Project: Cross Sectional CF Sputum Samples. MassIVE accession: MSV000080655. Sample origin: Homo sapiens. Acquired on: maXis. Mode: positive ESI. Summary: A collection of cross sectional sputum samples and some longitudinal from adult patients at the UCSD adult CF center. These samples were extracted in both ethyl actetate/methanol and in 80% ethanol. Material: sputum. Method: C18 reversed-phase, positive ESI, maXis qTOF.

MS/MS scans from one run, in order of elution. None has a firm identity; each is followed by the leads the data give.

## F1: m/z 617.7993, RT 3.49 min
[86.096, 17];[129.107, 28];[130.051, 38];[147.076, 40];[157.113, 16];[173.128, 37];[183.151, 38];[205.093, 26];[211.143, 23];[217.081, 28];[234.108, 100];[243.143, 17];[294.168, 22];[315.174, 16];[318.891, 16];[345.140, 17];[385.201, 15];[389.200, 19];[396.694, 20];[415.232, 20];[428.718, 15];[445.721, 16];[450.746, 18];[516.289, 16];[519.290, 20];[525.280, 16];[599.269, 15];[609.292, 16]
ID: By mass alone: 147.076 C5H11N2O3+, 130.051 C5H8NO3+, 86.096 C5H12N+. Often a marker: 86.096 (leucine or isoleucine immonium); isomers are possible.

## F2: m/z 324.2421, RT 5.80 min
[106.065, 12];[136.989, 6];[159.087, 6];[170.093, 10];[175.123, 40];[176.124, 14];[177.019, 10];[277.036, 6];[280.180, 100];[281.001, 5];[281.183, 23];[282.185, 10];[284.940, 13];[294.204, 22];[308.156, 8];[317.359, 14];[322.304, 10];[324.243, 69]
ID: [M+H]+ of C21H29N3, probably 4-[4-(diethylamino)benzenecarboximidoyl]-N,N-diethylaniline, CCN(CC)c1ccc(C(=N)c2ccc(N(CC)CC)cc2)cc1. (p = 0.75).
Possible structures for C21H29N3 [M+H]+ (probability): 4-[4-(diethylamino)benzenecarboximidoyl]-N,N-diethylaniline, CCN(CC)c1ccc(C(=N)c2ccc(N(CC)CC)cc2)cc1: 0.75; something else: 0.25
Peak assignments: 106.065: C7H8N+; 175.123: C11H15N2+ (piece *C(=N)c1ccc(N(CC)CC)cc1); 280.180: C18H22N3+ (loss of C3H8); 324.243: precursor

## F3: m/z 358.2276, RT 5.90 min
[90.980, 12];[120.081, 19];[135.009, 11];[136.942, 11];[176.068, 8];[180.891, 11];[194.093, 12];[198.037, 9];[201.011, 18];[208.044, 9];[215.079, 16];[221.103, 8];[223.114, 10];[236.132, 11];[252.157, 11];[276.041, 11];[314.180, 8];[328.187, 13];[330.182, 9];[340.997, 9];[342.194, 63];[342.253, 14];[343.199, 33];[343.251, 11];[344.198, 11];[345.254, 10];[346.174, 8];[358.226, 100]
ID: Tentative composition C24H28N3+. Some main peaks are unassigned, so the spectrum may be mixed.

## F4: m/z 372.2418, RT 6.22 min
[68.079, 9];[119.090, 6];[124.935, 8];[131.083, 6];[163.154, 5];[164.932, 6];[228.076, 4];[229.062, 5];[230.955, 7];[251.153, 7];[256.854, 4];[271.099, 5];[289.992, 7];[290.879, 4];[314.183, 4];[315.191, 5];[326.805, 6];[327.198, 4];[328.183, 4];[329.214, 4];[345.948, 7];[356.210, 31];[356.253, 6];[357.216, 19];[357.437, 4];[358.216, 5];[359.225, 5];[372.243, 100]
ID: Composition C25H30N3+; not identified further.

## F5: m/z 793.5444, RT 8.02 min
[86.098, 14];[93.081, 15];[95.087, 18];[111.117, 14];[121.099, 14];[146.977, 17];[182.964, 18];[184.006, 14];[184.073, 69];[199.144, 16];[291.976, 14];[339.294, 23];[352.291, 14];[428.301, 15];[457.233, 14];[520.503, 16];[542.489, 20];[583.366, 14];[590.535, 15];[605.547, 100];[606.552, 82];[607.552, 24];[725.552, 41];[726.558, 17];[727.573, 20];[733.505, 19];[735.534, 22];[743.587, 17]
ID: By mass alone: 111.117 C8H15+, 95.087 C7H11+.

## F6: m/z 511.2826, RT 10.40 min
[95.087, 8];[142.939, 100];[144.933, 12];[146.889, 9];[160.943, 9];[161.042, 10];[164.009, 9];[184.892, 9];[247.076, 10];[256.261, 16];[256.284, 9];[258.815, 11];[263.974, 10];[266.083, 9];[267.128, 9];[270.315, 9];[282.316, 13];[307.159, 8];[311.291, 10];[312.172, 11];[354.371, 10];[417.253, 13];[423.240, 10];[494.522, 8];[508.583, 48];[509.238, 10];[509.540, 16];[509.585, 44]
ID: By mass alone: 95.087 C7H11+.
